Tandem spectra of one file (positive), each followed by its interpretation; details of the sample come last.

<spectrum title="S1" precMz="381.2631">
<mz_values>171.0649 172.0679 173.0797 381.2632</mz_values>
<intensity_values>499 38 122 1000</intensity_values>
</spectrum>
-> Best ion formula, uncertain: C20H38NaO5+. Estimated probability 0.67. It comes off at 5.9 min.
Peak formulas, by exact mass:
381.2632 C20H38NaO5+ (precursor)
173.0797 C6H14NaO4+

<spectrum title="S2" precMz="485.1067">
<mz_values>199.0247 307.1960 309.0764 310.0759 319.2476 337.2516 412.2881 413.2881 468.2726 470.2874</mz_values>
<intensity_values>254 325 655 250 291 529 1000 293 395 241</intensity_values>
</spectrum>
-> Best ion formula, uncertain: C22H22NaO11+. This ion alone may not settle the call. Some main peaks are unassigned, so the spectrum may be mixed. It comes off at 4.2 min.

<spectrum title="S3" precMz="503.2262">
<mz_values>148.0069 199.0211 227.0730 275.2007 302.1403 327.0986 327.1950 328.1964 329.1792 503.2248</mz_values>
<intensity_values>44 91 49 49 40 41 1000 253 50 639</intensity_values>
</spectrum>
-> Ion C25H36NaO9+, likely [M+Na]+ of C25H36O9; structure open. Estimated probability 0.88. It comes off at 4.3 min.
Chance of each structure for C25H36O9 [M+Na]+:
0.22 11-Oxo-androsterone glucuronide, CC12CC(=O)C3C(CCC4CC(OC5OC(C(=O)O)C(O)C(O)C5O)CCC43C)C1CCC2=O
0.78 none of these
Peak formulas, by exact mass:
503.2248 C25H36NaO9+ (precursor)
327.1950 C19H28NaO3+
227.0730 C14H11O3+

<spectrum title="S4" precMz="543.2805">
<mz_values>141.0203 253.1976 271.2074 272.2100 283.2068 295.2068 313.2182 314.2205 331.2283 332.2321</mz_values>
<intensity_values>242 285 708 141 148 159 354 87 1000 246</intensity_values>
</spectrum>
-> Tentatively Cortolone-3-glucuronide, CC12CC(OC3OC(C(=O)O)C(O)C(O)C3O)CCC1CCC1C2C(=O)CC2(C)C1CCC2(O)C(O)CO or a related isomer (C27H42O11, [M+H]+). Estimated probability 0.51. It comes off at 4.0 min.
Chance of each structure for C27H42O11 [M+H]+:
0.23 CC12CCC(OC3OC(C(=O)O)C(O)C(O)C3O)CC1CCC1C2C(=O)CC2(C)C1CCC2(O)C(O)CO
0.13 Cortolone-3-glucuronide, CC12CC(OC3OC(C(=O)O)C(O)C(O)C3O)CCC1CCC1C2C(=O)CC2(C)C1CCC2(O)C(O)CO
0.05 CC12CCC(O)CC1CCC1C2C(O)CC2(C)C1CCC2(O)C(=O)COC1OC(C(=O)O)C(O)C(O)C1O
0.59 none of these
Peak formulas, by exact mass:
331.2283 C21H31O3+
313.2182 C21H29O2+
295.2068 C21H27O+
283.2068 C20H27O+
271.2074 C19H27O+
253.1976 C19H25+
141.0203 C6H5O4+

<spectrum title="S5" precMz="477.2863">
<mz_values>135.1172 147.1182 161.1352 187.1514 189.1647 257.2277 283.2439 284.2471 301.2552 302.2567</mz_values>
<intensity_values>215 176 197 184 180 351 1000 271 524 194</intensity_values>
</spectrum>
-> Best ion formula, uncertain: C27H41O7+. Estimated probability 0.72. It comes off at 5.2 min.
Peak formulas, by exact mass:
301.2552 C21H33O+
283.2439 C21H31+
257.2277 C19H29+
189.1647 C14H21+
187.1514 C14H19+
161.1352 C12H17+
147.1182 C11H15+
135.1172 C10H15+

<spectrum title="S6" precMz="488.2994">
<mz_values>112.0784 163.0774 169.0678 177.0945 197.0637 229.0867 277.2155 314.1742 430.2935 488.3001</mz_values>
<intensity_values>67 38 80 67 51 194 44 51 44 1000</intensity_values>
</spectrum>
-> Likely glycocholic acid, CC(CCC(=O)NCC(=O)O)C1CCC2C3C(O)CC4CC(O)CCC4(C)C3CC(O)C12C (C26H43NO6, [M+Na]+). Likely class: Steroids and steroid derivatives. This ion alone may not settle the call. Estimated probability 0.83. It comes off at 4.4 min.
Peak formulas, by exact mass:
488.3001 C26H43NNaO6+ (precursor)
430.2935 C24H41NNaO4+ (C2H2O2 lost)
314.1742 C17H25NNaO3+
197.0637 C13H9O2+
177.0945 C11H13O2+
169.0678 C12H9O+
163.0774 C10H11O2+
112.0784 C6H10NO+

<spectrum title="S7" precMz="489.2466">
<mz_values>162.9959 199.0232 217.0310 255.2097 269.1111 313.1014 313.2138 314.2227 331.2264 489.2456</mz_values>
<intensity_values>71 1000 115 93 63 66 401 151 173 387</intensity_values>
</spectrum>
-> Likely Androsterone glucuronide, CC12CCC3C(CCC4CC(OC5OC(C(=O)O)C(O)C(O)C5O)CCC43C)C1CCC2=O or a close isomer (C25H38O8, [M+Na]+). Likely class: Steroids and steroid derivatives. Estimated probability 0.87. It comes off at 4.8 min.
Chance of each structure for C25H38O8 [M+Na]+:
0.87 Androsterone glucuronide, CC12CCC3C(CCC4CC(OC5OC(C(=O)O)C(O)C(O)C5O)CCC43C)C1CCC2=O
0.05 5alpha-dihydrotestosterone 17-O-(beta-glucuronate), CC12CCC(=O)CC1CCC1C2CCC2(C)C(OC3OC(C(=O)O)C(O)C(O)C3O)CCC12
0.08 none of these
Peak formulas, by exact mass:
489.2456 C25H38NaO8+ (precursor)
313.2138 C19H30NaO2+

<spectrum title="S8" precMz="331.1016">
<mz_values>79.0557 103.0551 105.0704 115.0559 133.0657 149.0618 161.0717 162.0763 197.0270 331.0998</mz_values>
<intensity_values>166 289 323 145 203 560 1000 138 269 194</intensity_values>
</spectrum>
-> Likely 4,4'-Sulfonylbis[2-(prop-2-en-1-yl)phenol], C=CCc1cc(S(=O)(=O)c2ccc(O)c(CC=C)c2)ccc1O (C18H18O4S, [M+H]+). Likely class: Benzene and substituted derivatives. Estimated probability 0.79. It comes off at 5.3 min.
Chance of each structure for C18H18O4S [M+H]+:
0.79 4,4'-Sulfonylbis[2-(prop-2-en-1-yl)phenol], C=CCc1cc(S(=O)(=O)c2ccc(O)c(CC=C)c2)ccc1O
0.12 1-prop-2-enoxy-4-(4-prop-2-enoxyphenyl)sulfonylbenzene, C=CCOc1ccc(S(=O)(=O)c2ccc(OCC=C)cc2)cc1
0.09 none of these
Peak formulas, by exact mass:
331.0998 C18H19O4S+ (precursor)
149.0618 C9H9O2+
133.0657 C9H9O+ from *c1ccc(O)c(CC=C)c1
115.0559 C9H7+
105.0704 C8H9+
103.0551 C8H7+
79.0557 C6H7+

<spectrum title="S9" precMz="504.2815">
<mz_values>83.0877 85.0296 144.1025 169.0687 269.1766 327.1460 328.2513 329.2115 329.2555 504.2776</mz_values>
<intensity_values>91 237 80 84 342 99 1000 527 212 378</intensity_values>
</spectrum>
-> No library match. Tentative formulas, best first: C28H42NO5S+ (96% of fragment height). Precursor loses C6H8O6 to 328.2513. Low-mass fragments fit 83.0877 C6H11+. It comes off at 4.5 min.

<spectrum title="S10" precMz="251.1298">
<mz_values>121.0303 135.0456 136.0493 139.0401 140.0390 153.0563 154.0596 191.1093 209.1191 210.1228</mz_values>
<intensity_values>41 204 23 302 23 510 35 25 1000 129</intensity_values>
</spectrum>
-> Ion C14H19O4+, likely [M+H]+ of C14H18O4; structure open. Estimated probability 0.79. It comes off at 4.8 min.
Peak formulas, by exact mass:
209.1191 C12H17O3+ (C2H2O lost)
153.0563 C8H9O3+ (C6H10O lost)
139.0401 C7H7O3+
135.0456 C8H7O2+
121.0303 C7H5O2+

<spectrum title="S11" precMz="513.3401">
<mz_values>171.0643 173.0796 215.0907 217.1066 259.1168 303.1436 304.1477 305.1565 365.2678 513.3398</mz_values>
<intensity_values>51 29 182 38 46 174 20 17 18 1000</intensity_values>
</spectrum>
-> Ion C26H50NaO8+, likely [M+Na]+ of C26H50O8; structure open. Estimated probability 0.76. It comes off at 6.0 min.
Peak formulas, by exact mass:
513.3398 C26H50NaO8+ (precursor)
365.2678 C20H38NaO4+
305.1565 C12H26NaO7+
215.0907 C8H16NaO5+
173.0796 C6H14NaO4+
171.0643 C6H12NaO4+

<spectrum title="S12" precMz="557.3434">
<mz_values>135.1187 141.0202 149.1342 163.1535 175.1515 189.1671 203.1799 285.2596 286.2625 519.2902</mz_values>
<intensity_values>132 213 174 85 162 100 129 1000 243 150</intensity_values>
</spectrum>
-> Ion C28H49N2O9+, likely [M+NH4]+ of C28H45NO9; structure open. Likely class: Steroids and steroid derivatives. Estimated probability 0.75. It comes off at 5.1 min.
Chance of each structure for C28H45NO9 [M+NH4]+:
0.07 CC(OC1OC(C(=O)O)C(O)C(O)C1O)C1CCC2C3CCC4CC(OC(N)=O)CCC4(C)C3CCC12C (in silico)
0.03 CC(OC(N)=O)C1CCC2C3CCC4CC(OC5OC(C(=O)O)C(O)C(O)C5O)CCC4(C)C3CCC12C (in silico)
0.90 none of these
Peak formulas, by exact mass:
203.1799 C15H23+
189.1671 C14H21+
175.1515 C13H19+
149.1342 C11H17+
141.0202 C6H5O4+
135.1187 C10H15+

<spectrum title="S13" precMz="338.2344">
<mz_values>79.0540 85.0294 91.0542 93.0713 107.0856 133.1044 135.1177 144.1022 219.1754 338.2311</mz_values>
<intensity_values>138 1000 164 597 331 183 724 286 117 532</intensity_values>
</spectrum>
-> Ion C17H33NNaO4+, likely [M+Na]+ of C17H33NO4; structure open. This ion alone may not settle the call. Estimated probability 0.79. It comes off at 4.7 min.
Peak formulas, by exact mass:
338.2311 C17H33NNaO4+ (precursor)
144.1022 C7H14NO2+
135.1177 C10H15+
93.0713 C7H9+
85.0294 C4H5O2+

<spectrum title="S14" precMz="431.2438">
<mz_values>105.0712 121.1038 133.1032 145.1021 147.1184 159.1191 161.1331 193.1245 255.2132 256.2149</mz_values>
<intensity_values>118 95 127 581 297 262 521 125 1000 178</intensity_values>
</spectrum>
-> Likely Androsterone glucuronide, CC12CCC3C(CCC4CC(OC5OC(C(=O)O)C(O)C(O)C5O)CCC43C)C1CCC2=O or a close isomer (C25H38O8, [M+H-2H2O]+). Likely class: Steroids and steroid derivatives. Estimated probability 0.81. It comes off at 4.9 min.
Chance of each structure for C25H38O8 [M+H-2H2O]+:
0.81 Androsterone glucuronide, CC12CCC3C(CCC4CC(OC5OC(C(=O)O)C(O)C(O)C5O)CCC43C)C1CCC2=O
0.06 5alpha-dihydrotestosterone 17-O-(beta-glucuronate), CC12CCC(=O)CC1CCC1C2CCC2(C)C(OC3OC(C(=O)O)C(O)C(O)C3O)CCC12
0.13 none of these
Peak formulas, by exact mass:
255.2132 C19H27+
193.1245 C12H17O2+
161.1331 C12H17+
159.1191 C12H15+
147.1184 C11H15+
145.1021 C11H13+
133.1032 C10H13+
121.1038 C9H13+
105.0712 C8H9+

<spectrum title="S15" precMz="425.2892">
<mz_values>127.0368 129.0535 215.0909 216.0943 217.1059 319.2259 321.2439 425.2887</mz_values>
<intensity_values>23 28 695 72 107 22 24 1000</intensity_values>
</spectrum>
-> Ion C22H42NaO6+, likely [M+Na]+ of C22H42O6; structure open. Estimated probability 0.74. It comes off at 5.9 min.
Peak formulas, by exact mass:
425.2887 C22H42NaO6+ (precursor)
217.1059 C8H18NaO5+
129.0535 C4H10NaO3+

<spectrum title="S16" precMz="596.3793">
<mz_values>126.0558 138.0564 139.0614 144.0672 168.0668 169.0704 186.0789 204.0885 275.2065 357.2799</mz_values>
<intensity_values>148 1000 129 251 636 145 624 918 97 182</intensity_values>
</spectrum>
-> Tentatively CC(=O)NC1C(OC2CC3C4CCC(C(C)CCC(=O)O)C4(C)CCC3C3(C)CCC(O)CC23)OC(CO)C(O)C1O or a related isomer (C32H53NO9, [M+H]+). Likely class: Steroids and steroid derivatives. Estimated probability 0.52. It comes off at 4.6 min.
Chance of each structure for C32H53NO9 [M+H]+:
0.11 CC(=O)NC1C(OC2CC3C4CCC(C(C)CCC(=O)O)C4(C)CCC3C3(C)CCC(O)CC23)OC(CO)C(O)C1O
0.08 CC(=O)NC1C(OC2CCC3(C)C(C2)CC(O)C2C3CCC3(C)C(C(C)CCC(=O)O)CCC23)OC(CO)C(O)C1O
0.05 CC(=O)NC1C(OC2CC3CC(O)CCC3(C)C3CCC4(C)C(C(C)CCC(=O)O)CCC4C23)OC(CO)C(O)C1O
0.05 CC(=O)NC1C(OC2CCC3(C)C(CCC4C3CC(O)C3(C)C(C(C)CCC(=O)O)CCC43)C2)OC(CO)C(O)C1O
0.04 CC(=O)NC1C(OC2CCC3(C)C(C2)C(O)CC2C4CCC(C(C)CCC(=O)O)C4(C)CCC23)OC(CO)C(O)C1O
0.67 none of these
Peak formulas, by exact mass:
357.2799 C24H37O2+
204.0885 C8H14NO5+
186.0789 C8H12NO4+
168.0668 C8H10NO3+
144.0672 C6H10NO3+
138.0564 C7H8NO2+
126.0558 C6H8NO2+

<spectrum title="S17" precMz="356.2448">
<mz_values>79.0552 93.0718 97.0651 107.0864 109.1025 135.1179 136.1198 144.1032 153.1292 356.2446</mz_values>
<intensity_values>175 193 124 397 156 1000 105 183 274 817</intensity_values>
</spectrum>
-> Ion C19H34NO5+, likely [M+H]+ of C19H33NO5; structure open. Estimated probability 0.71. It comes off at 4.3 min.
Peak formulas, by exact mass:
356.2446 C19H34NO5+ (precursor)
153.1292 C10H17O+
144.1032 C7H14NO2+
135.1179 C10H15+
109.1025 C8H13+
107.0864 C8H11+
97.0651 C6H9O+
93.0718 C7H9+
79.0552 C6H7+

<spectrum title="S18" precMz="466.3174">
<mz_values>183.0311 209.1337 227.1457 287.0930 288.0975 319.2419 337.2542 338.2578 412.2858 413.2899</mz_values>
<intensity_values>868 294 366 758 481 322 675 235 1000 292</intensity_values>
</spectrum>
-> Likely glycocholic acid, CC(CCC(=O)NCC(=O)O)C1CCC2C3C(O)CC4CC(O)CCC4(C)C3CC(O)C12C or a close isomer (C26H43NO6, [M+H]+). Likely class: Steroids and steroid derivatives. Estimated probability 0.84. It comes off at 4.2 min.
Peak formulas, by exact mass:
337.2542 C24H33O+
319.2419 C24H31+
227.1457 C16H19O+
209.1337 C16H17+
183.0311 C8H7O5+

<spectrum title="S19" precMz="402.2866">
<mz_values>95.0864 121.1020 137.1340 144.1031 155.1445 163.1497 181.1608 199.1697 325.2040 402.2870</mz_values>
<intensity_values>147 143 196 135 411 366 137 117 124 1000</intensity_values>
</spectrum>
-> Ion C21H40NO6+, likely [M+H]+ of C21H39NO6; structure open. Estimated probability 0.90. It comes off at 4.6 min.
Peak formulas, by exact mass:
402.2870 C21H40NO6+ (precursor)
325.2040 C18H29O5+ (C3H11NO lost)
199.1697 C12H23O2+
181.1608 C12H21O+
163.1497 C12H19+
155.1445 C10H19O+
144.1031 C7H14NO2+
137.1340 C10H17+
121.1020 C9H13+
95.0864 C7H11+

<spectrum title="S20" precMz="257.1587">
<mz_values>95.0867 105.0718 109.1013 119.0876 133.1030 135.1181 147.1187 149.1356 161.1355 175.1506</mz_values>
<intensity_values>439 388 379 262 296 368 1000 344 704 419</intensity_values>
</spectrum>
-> Best ion formula, uncertain: C14H25O2S+. This ion alone may not settle the call. Estimated probability 0.70. It comes off at 4.8 min.
Peak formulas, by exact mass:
175.1506 C13H19+ (CH6O2S lost)
149.1356 C11H17+
147.1187 C11H15+
135.1181 C10H15+
133.1030 C10H13+
119.0876 C9H11+
109.1013 C8H13+
105.0718 C8H9+
95.0867 C7H11+

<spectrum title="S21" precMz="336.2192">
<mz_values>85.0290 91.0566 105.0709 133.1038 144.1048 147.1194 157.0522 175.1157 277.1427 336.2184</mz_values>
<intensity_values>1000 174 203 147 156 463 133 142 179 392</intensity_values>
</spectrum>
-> Tentatively the lipid CAR 12:4 (C19H29NO4, [M+H]+). Estimated probability 0.62. It comes off at 4.3 min.
Peak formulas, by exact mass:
336.2184 C19H30NO4+ (precursor)
277.1427 C16H21O4+ (C3H9N lost)
157.0522 C7H9O4+
147.1194 C11H15+
144.1048 C7H14NO2+
133.1038 C10H13+
105.0709 C8H9+
91.0566 C7H7+
85.0290 C4H5O2+

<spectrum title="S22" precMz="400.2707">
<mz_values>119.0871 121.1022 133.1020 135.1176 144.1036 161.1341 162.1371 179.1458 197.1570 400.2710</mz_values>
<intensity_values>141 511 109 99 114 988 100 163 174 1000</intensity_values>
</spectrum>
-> Tentatively the lipid CAR 14:2;O2 (C21H37NO6, [M+H]+). Estimated probability 0.58. It comes off at 4.0 min.
Peak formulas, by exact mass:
400.2710 C21H38NO6+ (precursor)
197.1570 C12H21O2+
179.1458 C12H19O+
161.1341 C12H17+
144.1036 C7H14NO2+
135.1176 C10H15+
133.1020 C10H13+
121.1022 C9H13+
119.0871 C9H11+

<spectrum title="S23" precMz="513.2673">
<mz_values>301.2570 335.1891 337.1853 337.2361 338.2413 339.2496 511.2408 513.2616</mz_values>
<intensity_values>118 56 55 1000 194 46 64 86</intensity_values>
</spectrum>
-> Ion C24H42NaO10+, likely [M+Na]+ of C24H42O10; structure open. Likely class: Fatty Acyls. Estimated probability 0.78. It comes off at 5.2 min.
Chance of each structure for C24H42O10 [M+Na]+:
0.09 10-Hydroxy-octadec-12Z-enoate-9-glucuronide, CCCCCC=CCC(O)C(CCCCCCCC(=O)O)OC1OC(C(=O)O)C(O)C(O)C1O
0.07 9-Hydroxy-10-O-glucuronoside-12Z-octadecenoate, CCCCCC=CCC(OC1OC(C(=O)O)C(O)C(O)C1O)C(O)CCCCCCCC(=O)O
0.06 12-Hydroxy-13-O-glucuronoside-octadec-9Z-enoate, CCCCCC(O)C(CC=CCCCCCCCC(=O)O)OC1OC(C(=O)O)C(O)C(O)C1O
0.06 12-O-Glucuronoside-13-hydroxyoctadec-9Z-enoate, CCCCCC(OC1OC(C(=O)O)C(O)C(O)C1O)C(O)CC=CCCCCCCCC(=O)O
0.72 none of these
Peak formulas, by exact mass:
337.2361 C18H34NaO4+
337.1853 C15H29O8+
335.1891 C17H28NaO5+
301.2570 C21H33O+

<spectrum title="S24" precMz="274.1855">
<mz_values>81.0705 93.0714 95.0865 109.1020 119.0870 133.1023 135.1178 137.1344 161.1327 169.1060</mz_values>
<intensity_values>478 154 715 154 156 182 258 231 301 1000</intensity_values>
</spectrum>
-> Best ion formula, uncertain: C14H28NO2S+. Estimated probability 0.76. It comes off at 4.7 min.
Peak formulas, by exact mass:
169.1060 C10H17S+
161.1327 C12H17+
137.1344 C10H17+
135.1178 C10H15+
133.1023 C10H13+
119.0870 C9H11+
109.1020 C8H13+
95.0865 C7H11+
93.0714 C7H9+
81.0705 C6H9+

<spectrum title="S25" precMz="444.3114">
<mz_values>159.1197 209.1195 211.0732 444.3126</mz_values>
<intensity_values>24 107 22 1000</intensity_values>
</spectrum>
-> Best ion formula, uncertain: C27H42NO4+. This scan alone may not settle the call. Estimated probability 0.80. It comes off at 4.1 min.
Peak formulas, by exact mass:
444.3126 C27H42NO4+ (precursor)
209.1195 C12H17O3+
159.1197 C12H15+

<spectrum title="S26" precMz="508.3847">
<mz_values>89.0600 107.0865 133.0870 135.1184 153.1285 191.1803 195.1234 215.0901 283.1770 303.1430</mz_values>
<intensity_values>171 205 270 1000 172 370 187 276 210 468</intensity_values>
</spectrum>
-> Best ion formula, uncertain: C26H54NO8+. This scan alone may not settle the call. Estimated probability 0.71. It comes off at 6.0 min.
Peak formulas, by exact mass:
283.1770 C12H27O7+
195.1234 C8H19O5+
191.1803 C14H23+
153.1285 C10H17O+
135.1184 C10H15+
133.0870 C6H13O3+
107.0865 C8H11+
89.0600 C4H9O2+

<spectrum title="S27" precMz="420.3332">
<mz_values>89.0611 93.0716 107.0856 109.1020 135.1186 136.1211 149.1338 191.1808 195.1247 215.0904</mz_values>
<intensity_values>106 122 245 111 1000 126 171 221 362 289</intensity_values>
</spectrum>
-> Best ion formula, uncertain: C22H46NO6+. Estimated probability 0.71. It comes off at 5.9 min.
Peak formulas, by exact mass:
195.1247 C8H19O5+
191.1808 C14H23+
149.1338 C11H17+
135.1186 C10H15+
109.1020 C8H13+
107.0856 C8H11+
93.0716 C7H9+

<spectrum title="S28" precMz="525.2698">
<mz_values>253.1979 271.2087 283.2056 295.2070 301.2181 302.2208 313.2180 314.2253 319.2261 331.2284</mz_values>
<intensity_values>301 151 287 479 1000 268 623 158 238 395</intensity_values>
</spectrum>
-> Ion C27H41O10+, likely [M+H]+ of C27H40O10; structure open. Likely class: Steroids and steroid derivatives. Estimated probability 0.78. It comes off at 4.1 min.
Chance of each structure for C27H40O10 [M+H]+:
0.08 CC12CC(=O)C3C(CCC4CC(O)CCC43C)C1CCC2C(=O)COC1OC(C(=O)O)C(O)C(O)C1O
0.07 CC12CC(=O)C3C(CCC4CC(OC5OC(C(=O)O)C(O)C(O)C5O)CCC43C)C1CCC2C(=O)CO
0.03 CC12CCC(=O)CC1CCC1C2CCC2(C)C1CCC2(O)C(=O)COC1OC(C(=O)O)C(O)C(O)C1O (in silico)
0.82 none of these
Peak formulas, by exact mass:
331.2284 C21H31O3+
319.2261 C20H31O3+
313.2180 C21H29O2+
301.2181 C20H29O2+
295.2070 C21H27O+
283.2056 C20H27O+
271.2087 C19H27O+
253.1979 C19H25+

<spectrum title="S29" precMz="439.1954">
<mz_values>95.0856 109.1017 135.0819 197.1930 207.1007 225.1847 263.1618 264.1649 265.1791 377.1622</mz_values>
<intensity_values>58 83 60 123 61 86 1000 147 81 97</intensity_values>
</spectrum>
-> Ion C20H32NaO9+, likely [M+Na]+ of C20H32O9; structure open. This ion alone may not settle the call. Estimated probability 0.80. It comes off at 4.5 min.
Peak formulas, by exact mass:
263.1618 C14H24NaO3+
207.1007 C10H16NaO3+
197.1930 C13H25O+
135.0819 C9H11O+

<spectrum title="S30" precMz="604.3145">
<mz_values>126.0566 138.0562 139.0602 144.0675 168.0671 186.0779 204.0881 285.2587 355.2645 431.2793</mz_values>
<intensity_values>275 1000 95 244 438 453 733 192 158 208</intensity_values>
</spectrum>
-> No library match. Tentative formulas, best first: C32H46NO10+ (94% of fragment height). It comes off at 4.1 min.

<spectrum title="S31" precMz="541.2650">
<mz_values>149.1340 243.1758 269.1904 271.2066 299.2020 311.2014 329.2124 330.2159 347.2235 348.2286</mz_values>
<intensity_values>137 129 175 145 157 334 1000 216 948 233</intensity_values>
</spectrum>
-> Tentatively CC12CCC(OC3OC(C(=O)O)C(O)C(O)C3O)CC1CCC1C2C(=O)CC2(C)C1CCC2(O)C(=O)CO or a related isomer (C27H40O11, [M+H]+). Likely class: Steroids and steroid derivatives. Estimated probability 0.51. It comes off at 4.1 min.
Chance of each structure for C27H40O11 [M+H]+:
0.33 CC12CCC(OC3OC(C(=O)O)C(O)C(O)C3O)CC1CCC1C2C(=O)CC2(C)C1CCC2(O)C(=O)CO
0.23 CC12CCC(O)CC1CCC1C2C(=O)CC2(C)C1CCC2(O)C(=O)COC1OC(C(=O)O)C(O)C(O)C1O
0.44 none of these
Peak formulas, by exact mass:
347.2235 C21H31O4+
329.2124 C21H29O3+
311.2014 C21H27O2+
299.2020 C20H27O2+
271.2066 C19H27O+
269.1904 C19H25O+
243.1758 C17H23O+
149.1340 C11H17+

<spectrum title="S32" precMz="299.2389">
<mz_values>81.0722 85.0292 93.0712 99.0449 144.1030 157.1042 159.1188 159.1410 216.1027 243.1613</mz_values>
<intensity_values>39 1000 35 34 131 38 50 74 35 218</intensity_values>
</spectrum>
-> The ion is C21H31O+. This scan alone may not settle the call. Some main peaks are unassigned, so the spectrum may be mixed. It comes off at 4.3 min.

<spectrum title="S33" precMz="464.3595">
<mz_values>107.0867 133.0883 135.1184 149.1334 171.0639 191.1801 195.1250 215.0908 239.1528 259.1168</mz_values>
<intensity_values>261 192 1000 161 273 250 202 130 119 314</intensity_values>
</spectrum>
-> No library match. Formula: undetermined. It comes off at 5.9 min.

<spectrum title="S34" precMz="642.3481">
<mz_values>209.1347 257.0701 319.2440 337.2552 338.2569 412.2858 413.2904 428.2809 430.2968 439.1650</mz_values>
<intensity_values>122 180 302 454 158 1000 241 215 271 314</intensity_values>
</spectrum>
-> Tentatively CC(CCC(=O)NCC(=O)O)C1CCC2C3C(O)CC4CC(OC5OC(C(=O)O)C(O)C(O)C5O)CCC4(C)C3CC(O)C12C or a related isomer (C32H51NO12, [M+H]+). Likely class: Steroids and steroid derivatives. Estimated probability 0.52. It comes off at 3.9 min.
Chance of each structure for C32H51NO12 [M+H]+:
0.41 CC(CCC(=O)NCC(=O)O)C1CCC2C3C(O)CC4CC(OC5OC(C(=O)O)C(O)C(O)C5O)CCC4(C)C3CC(O)C12C
0.04 CC(CCC(=O)NCC(=O)O)C1CCC2C3C(O)CC4CC(O)CCC4(C)C3CC(OC3OC(C(=O)O)C(O)C(O)C3O)C12C (in silico)
0.04 CC(CCC(=O)NCC(=O)O)C1CCC2C3CCC4CC(OC5OC(C(=O)O)C(O)C(O)C5O)CC(O)C4(C)C3CC(O)C12C
0.51 none of these
Peak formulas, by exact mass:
439.1650 C21H27O10+
430.2968 C26H40NO4+
428.2809 C26H38NO4+
412.2858 C26H38NO3+
337.2552 C24H33O+
319.2440 C24H31+
209.1347 C16H17+

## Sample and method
Organism: Homo sapiens
Acquired on: maXis
Study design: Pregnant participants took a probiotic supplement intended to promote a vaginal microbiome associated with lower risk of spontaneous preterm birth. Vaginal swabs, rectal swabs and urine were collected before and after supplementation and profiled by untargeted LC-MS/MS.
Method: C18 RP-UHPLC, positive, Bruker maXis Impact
Material: urine
Treatment: before probiotic supplement
Clinical group: pregnant
Dataset: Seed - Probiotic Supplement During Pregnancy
